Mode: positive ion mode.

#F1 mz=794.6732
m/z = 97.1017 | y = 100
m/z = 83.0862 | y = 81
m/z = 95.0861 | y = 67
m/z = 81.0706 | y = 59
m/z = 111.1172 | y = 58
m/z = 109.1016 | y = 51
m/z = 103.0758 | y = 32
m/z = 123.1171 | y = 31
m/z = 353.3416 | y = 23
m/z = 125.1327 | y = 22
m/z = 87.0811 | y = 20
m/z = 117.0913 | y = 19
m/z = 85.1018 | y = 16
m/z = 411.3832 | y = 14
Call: Tentative composition C44H92NO10+. This ion alone may not settle the call. (p = 0.63). It comes off at 12.4 min.
Assigned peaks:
411.3832 C26H51O3+
353.3416 C23H45O2+
125.1327 C9H17+
123.1171 C9H15+
117.0913 C6H13O2+
111.1172 C8H15+
109.1016 C8H13+
103.0758 C5H11O2+
97.1017 C7H13+
95.0861 C7H11+
87.0811 C5H11O+
85.1018 C6H13+
83.0862 C6H11+
81.0706 C6H9+

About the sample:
Source: Mus musculus
Mass spectrometer: Q Exactive
Study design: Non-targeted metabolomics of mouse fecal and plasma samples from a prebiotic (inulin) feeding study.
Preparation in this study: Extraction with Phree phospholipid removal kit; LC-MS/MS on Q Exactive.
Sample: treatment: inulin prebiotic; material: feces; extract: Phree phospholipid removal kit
Project: Plasma and Fecal Samples
MassIVE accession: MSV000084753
